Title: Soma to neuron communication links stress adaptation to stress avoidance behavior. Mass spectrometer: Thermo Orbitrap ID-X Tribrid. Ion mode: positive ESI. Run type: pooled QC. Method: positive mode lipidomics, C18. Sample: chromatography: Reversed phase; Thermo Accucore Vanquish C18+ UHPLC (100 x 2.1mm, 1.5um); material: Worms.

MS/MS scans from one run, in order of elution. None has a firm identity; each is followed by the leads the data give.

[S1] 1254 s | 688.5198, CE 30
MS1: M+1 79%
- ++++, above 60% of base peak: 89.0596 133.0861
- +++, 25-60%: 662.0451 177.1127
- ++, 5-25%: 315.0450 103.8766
Tentatively CCCCCCCCCCCCOCCOCCOCCOCCOCCOCCOCCOCCOCCOCCOCCO or a related isomer (C34H70O12, [M+NH4]+). A better scan would help confirm this. (p = 0.50).
Assigned peaks: 177.1127: C8H17O4+ | 133.0861: C6H13O3+ | 89.0596: C4H9O2+
Structure candidates for C34H70O12 [M+NH4]+, most likely first: CCCCCCCCCCCCOCCOCCOCCOCCOCCOCCOCCOCCOCCOCCOCCO: 0.20 | CCCCCCCOCCOCCOCCOCCOCCOCCOCCOCCOCCOCCOCCOCCCCC: 0.03 | not listed: 0.77

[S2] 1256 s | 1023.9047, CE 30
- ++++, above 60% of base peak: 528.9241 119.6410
Best ion formula, uncertain: C65H119N2O6+. Another ion of the same compound would help confirm this. Much of the strong signal is not assigned to this ion.

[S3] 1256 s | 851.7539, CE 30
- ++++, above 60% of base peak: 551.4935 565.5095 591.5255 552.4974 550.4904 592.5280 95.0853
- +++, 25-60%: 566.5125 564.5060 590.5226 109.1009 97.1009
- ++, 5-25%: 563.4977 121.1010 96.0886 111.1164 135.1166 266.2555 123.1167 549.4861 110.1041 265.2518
By mass alone: 135.1166 C10H15+, 123.1167 C9H15+, 121.1010 C9H13+, 111.1164 C8H15+, 109.1009 C8H13+, 97.1009 C7H13+, 95.0853 C7H11+. No confident formula. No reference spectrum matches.

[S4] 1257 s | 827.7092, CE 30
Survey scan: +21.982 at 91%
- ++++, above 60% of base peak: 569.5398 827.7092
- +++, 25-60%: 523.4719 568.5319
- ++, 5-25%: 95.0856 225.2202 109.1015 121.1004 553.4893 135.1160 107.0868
The ion is C51H96NaO6+. Another ion of the same compound would help confirm this.

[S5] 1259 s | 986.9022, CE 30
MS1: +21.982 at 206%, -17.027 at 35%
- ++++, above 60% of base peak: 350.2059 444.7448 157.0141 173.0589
Best ion formula, uncertain: C63H118NO6+. What was isolated is the M+2 isotope of that ion.

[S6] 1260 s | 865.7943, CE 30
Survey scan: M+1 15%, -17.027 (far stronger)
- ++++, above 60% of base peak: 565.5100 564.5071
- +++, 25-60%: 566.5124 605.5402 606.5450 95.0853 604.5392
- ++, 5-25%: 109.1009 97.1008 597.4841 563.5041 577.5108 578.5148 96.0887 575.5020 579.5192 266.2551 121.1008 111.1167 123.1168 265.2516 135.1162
The ion is C53H105N2O6+. Another ion of the same compound would help confirm this.

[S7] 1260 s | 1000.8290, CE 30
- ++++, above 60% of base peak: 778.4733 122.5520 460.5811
Best ion formula, uncertain: C63H111NNaO6+. Another ion of the same compound would help confirm this. Much of the strong signal is not assigned to this ion.

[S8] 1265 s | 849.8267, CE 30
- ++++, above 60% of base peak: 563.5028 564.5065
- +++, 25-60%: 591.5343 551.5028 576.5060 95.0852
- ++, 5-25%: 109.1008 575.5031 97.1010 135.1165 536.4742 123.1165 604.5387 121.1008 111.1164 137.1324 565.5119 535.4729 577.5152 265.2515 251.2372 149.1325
By mass alone: 149.1325 C11H17+, 137.1324 C10H17+, 135.1165 C10H15+, 123.1165 C9H15+, 121.1008 C9H13+, 111.1164 C8H15+, 109.1008 C8H13+, 97.1010 C7H13+, 95.0852 C7H11+. No confident formula. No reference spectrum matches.
